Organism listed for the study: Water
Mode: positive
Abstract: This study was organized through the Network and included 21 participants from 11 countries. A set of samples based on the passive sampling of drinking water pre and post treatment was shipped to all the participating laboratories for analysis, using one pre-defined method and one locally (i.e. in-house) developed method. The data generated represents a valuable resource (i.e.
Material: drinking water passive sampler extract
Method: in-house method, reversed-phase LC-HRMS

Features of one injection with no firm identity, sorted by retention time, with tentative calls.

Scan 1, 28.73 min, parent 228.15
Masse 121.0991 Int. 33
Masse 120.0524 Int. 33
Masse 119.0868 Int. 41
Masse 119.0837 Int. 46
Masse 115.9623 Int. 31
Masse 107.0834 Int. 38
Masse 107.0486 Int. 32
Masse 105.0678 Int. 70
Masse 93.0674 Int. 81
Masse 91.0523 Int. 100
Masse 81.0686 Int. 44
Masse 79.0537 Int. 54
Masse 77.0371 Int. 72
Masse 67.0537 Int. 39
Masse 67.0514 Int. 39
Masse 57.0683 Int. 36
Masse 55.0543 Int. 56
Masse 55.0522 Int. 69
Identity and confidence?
Fragments with one fitting formula: 55.0543 C4H7+.

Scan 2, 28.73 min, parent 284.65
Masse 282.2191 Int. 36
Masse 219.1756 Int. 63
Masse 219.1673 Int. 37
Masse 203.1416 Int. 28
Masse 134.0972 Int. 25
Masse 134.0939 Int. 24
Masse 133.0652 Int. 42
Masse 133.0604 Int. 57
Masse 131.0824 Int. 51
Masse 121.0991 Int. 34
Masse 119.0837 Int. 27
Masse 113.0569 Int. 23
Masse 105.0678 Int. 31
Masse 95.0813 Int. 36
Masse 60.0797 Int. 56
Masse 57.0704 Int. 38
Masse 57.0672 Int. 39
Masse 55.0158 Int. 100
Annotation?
Fragments with one fitting formula: 57.0704 C4H9+.

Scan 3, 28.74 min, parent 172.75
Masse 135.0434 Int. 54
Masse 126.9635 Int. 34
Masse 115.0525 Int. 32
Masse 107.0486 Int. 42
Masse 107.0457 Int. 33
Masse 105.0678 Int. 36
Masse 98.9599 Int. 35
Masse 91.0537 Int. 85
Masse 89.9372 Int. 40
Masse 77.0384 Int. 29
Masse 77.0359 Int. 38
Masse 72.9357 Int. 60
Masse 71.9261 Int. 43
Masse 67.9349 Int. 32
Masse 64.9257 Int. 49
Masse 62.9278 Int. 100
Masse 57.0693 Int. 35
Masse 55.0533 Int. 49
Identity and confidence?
No annotation.

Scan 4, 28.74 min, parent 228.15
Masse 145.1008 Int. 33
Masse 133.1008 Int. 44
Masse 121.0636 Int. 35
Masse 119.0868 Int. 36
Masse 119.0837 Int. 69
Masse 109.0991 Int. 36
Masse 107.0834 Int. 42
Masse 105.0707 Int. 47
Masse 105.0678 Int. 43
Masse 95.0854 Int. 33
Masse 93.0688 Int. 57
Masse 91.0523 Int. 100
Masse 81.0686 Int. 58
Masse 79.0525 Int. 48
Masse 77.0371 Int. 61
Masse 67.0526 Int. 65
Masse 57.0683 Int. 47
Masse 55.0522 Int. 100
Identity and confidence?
Fragments with one fitting formula: 95.0854 C7H11+.

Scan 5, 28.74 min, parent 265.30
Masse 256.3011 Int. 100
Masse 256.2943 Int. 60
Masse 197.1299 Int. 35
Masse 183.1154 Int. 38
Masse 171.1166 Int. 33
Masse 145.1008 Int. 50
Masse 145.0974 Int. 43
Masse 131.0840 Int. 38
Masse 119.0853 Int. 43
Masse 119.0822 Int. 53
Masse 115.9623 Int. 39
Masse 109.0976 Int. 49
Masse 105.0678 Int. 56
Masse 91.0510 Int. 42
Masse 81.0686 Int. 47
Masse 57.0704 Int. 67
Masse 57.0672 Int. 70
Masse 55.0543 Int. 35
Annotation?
Fragments with one fitting formula: 57.0704 C4H9+, 55.0543 C4H7+.

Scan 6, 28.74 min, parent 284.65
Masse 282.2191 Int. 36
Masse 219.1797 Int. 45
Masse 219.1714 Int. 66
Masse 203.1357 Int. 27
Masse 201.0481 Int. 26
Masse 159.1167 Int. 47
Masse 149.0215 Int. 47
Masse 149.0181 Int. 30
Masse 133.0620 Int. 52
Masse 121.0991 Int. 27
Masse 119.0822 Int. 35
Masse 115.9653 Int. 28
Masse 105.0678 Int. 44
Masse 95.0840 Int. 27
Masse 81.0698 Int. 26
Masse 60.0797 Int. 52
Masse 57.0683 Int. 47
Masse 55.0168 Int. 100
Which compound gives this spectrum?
Fragments with one fitting formula: 81.0698 C6H9+.

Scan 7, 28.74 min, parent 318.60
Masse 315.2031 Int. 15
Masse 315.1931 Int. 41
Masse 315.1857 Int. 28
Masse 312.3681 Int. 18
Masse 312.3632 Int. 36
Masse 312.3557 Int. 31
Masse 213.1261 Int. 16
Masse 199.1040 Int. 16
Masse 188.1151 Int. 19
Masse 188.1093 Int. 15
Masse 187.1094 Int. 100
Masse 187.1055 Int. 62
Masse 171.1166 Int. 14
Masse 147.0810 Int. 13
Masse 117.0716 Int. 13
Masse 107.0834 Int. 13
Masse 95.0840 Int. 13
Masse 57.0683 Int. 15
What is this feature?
No annotation.

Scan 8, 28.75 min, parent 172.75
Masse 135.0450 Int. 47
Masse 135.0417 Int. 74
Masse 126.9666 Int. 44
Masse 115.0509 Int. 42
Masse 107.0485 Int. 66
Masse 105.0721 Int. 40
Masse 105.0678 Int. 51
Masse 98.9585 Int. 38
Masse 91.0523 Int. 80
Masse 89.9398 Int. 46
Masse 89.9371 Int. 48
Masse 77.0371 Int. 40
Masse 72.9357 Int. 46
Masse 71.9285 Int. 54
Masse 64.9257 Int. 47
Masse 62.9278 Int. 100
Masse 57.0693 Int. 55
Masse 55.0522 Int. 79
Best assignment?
No annotation.

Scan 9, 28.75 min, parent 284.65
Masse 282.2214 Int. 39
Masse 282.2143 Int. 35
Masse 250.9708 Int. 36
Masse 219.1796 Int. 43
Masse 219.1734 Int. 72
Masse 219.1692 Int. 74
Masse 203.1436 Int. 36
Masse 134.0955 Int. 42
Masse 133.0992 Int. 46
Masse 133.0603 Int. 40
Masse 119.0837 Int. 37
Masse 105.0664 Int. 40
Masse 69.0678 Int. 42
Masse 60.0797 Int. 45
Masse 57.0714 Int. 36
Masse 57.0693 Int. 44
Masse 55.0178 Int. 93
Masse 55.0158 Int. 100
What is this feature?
Fragments with one fitting formula: 55.0178 C3H3O+.

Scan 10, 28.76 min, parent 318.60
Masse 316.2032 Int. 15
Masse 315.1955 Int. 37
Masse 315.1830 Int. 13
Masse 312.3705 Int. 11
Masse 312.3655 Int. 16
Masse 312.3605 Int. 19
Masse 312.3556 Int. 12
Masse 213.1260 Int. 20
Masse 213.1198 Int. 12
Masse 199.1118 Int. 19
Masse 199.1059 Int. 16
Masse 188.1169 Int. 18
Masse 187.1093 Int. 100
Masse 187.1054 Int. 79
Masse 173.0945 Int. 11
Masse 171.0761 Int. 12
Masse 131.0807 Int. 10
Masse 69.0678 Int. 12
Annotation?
Not annotated.

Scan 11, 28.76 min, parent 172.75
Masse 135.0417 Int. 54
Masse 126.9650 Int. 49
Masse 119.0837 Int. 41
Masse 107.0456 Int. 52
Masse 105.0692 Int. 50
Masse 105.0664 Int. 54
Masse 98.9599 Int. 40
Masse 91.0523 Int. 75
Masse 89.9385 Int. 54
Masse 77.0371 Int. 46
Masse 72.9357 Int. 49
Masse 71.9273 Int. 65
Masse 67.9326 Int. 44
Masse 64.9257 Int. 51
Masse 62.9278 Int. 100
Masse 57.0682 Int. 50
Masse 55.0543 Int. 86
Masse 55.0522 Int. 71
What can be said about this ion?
No confident match or formula.

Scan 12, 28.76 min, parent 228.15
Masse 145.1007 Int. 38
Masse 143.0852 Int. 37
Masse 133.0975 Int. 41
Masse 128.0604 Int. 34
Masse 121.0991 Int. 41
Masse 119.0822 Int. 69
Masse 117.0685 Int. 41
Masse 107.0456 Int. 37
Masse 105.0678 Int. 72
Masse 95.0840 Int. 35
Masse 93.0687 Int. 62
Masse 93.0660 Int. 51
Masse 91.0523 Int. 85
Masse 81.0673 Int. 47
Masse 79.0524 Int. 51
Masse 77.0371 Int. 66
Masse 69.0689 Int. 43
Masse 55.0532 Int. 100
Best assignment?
Fragments with one fitting formula: 143.0852 C11H11+.

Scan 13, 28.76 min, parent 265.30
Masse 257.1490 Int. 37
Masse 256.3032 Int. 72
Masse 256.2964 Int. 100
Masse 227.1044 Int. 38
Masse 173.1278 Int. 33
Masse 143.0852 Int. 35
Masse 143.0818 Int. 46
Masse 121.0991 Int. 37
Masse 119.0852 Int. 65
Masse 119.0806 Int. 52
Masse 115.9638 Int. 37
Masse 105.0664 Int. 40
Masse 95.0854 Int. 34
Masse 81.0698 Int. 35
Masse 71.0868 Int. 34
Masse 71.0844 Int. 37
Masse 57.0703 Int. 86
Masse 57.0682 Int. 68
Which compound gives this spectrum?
Fragments with one fitting formula: 57.0703 C4H9+.

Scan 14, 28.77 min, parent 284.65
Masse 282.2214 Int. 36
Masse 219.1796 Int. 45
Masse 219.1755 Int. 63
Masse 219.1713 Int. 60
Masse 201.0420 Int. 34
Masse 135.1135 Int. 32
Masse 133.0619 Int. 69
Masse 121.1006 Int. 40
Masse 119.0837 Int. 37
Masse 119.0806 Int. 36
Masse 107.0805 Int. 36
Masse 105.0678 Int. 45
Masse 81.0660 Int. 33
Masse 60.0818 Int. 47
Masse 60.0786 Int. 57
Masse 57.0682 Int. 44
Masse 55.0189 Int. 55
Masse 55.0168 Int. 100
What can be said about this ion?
Unknown.

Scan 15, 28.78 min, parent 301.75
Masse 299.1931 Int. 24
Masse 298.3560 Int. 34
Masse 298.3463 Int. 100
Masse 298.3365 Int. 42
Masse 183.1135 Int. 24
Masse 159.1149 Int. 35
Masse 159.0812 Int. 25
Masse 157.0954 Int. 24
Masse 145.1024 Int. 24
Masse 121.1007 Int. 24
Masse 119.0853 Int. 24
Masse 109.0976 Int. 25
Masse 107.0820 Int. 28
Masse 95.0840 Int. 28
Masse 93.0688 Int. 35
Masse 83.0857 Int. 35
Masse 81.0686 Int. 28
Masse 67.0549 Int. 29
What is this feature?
Fragments with one fitting formula: 83.0857 C6H11+.

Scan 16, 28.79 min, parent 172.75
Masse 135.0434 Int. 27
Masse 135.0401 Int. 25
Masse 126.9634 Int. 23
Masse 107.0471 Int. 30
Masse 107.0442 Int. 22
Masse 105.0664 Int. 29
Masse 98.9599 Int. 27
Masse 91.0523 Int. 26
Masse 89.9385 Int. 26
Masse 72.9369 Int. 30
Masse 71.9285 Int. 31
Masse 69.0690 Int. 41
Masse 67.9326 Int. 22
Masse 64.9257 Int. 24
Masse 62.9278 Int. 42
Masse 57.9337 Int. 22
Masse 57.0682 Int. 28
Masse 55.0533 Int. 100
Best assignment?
Unknown.

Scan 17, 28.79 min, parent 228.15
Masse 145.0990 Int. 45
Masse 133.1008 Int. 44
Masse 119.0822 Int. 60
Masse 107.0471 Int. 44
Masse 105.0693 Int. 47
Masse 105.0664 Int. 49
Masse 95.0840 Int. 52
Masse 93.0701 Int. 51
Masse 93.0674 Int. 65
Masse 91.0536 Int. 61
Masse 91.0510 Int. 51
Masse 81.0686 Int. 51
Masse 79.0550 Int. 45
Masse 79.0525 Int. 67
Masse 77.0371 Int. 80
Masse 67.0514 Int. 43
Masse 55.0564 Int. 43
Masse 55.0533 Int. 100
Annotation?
Fragments with one fitting formula: 93.0701 C7H9+.

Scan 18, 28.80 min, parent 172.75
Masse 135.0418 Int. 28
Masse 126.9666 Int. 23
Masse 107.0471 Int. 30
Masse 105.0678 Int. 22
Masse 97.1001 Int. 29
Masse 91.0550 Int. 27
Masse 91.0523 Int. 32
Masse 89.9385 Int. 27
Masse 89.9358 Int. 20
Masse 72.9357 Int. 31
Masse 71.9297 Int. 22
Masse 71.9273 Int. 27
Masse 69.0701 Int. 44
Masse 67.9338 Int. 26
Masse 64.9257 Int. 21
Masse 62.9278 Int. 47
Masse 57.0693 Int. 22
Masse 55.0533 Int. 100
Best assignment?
Unassigned.

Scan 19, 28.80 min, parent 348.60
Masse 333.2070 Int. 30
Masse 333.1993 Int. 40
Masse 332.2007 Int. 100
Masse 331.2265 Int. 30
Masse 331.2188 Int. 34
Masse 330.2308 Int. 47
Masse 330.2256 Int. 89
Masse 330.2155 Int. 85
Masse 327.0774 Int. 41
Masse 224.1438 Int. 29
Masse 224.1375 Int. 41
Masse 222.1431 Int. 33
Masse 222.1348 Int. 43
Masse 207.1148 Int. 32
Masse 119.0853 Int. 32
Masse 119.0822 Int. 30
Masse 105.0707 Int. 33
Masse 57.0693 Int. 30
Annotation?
Fragments with one fitting formula: 119.0853 C9H11+.

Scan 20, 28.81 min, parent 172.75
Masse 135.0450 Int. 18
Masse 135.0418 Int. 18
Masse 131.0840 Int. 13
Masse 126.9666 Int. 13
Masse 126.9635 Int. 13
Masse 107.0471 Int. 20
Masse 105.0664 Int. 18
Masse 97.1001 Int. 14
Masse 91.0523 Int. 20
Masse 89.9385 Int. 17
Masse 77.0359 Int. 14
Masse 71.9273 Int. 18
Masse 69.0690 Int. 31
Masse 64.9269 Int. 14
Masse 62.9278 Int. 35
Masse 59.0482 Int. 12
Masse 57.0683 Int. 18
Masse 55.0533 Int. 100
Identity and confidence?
Not annotated.

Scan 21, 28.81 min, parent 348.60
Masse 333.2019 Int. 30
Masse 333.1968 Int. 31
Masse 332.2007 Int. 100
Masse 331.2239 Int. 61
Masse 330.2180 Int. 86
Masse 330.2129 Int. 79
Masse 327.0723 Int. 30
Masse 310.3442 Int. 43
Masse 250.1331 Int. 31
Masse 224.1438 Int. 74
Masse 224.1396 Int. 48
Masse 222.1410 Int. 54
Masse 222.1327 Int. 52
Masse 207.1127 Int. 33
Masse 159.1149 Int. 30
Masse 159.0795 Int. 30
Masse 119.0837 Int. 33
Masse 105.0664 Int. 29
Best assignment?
Fragments with one fitting formula: 105.0664 C3H9N2O2+.

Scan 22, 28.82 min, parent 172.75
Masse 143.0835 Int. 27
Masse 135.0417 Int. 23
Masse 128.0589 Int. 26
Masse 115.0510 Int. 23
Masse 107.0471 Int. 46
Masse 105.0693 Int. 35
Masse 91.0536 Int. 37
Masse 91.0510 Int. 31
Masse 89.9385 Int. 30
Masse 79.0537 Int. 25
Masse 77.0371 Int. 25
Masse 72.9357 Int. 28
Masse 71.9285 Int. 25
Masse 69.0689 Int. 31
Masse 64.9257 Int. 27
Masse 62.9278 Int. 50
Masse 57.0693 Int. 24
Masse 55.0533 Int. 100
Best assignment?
Unknown.

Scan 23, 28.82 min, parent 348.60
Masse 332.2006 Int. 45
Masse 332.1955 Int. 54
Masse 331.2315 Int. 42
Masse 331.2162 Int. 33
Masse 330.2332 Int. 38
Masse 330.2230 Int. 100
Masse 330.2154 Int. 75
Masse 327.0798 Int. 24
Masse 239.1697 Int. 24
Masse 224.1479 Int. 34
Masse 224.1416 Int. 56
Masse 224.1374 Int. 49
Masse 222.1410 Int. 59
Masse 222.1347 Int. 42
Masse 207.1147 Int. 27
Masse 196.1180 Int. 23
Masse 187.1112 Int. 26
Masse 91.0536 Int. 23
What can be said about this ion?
Not annotated.

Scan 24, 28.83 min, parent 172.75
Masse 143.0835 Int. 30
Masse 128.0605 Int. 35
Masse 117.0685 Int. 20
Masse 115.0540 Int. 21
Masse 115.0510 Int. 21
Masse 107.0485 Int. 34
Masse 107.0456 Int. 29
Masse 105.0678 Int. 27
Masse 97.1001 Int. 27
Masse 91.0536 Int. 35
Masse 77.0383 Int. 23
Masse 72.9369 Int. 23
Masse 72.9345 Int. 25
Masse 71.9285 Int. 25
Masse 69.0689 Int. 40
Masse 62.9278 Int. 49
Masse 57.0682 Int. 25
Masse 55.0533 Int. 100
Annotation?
Unknown.

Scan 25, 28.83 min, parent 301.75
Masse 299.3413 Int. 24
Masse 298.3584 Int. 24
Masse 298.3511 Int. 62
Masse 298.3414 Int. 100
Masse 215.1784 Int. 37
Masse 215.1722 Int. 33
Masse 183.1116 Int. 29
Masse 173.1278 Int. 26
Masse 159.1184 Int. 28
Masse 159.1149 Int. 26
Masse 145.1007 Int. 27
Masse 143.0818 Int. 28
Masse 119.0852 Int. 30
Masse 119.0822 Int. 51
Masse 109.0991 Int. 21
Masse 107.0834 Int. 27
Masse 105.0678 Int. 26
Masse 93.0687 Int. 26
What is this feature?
Unassigned.
